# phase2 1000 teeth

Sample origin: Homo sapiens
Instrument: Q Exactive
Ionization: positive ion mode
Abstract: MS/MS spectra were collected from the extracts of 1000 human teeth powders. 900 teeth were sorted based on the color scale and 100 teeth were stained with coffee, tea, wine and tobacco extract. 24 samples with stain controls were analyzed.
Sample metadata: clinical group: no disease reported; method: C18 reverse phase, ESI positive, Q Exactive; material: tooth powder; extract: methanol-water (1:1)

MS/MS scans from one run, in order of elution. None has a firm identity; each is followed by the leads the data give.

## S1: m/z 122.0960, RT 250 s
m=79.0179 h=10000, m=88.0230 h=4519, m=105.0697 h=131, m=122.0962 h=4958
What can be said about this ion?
Ion formula probably C8H12N+. Some main peaks are unassigned, so the spectrum may be mixed.

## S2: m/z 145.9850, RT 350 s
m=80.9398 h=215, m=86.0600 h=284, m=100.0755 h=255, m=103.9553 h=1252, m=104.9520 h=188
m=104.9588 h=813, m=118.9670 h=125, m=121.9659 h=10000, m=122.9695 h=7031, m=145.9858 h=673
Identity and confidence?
Likely inorganic or metal-containing ion. (p = 0.80)

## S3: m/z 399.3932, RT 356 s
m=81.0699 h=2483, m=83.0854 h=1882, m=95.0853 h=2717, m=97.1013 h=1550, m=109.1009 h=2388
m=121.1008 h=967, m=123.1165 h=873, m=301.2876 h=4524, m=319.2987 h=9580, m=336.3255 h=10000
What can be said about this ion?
Ion formula probably C24H51N2O2+. Another ion of the same compound would help confirm this. (p = 0.67).
Annotated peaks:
- 336.3255: C22H42NO+
- 123.1165: C9H15+
- 121.1008: C9H13+
- 109.1009: C8H13+
- 97.1013: C7H13+
- 95.0853: C7H11+
- 83.0854: C6H11+
- 81.0699: C6H9+

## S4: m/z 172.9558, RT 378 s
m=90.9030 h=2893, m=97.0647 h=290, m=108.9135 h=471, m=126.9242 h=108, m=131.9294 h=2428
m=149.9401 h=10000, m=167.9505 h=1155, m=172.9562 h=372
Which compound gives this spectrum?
Likely inorganic or metal-containing ion. (p = 0.80)

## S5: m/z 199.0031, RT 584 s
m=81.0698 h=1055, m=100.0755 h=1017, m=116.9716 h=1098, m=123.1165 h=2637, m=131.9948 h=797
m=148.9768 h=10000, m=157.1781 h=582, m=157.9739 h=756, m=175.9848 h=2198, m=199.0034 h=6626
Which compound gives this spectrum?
No confident match or formula.
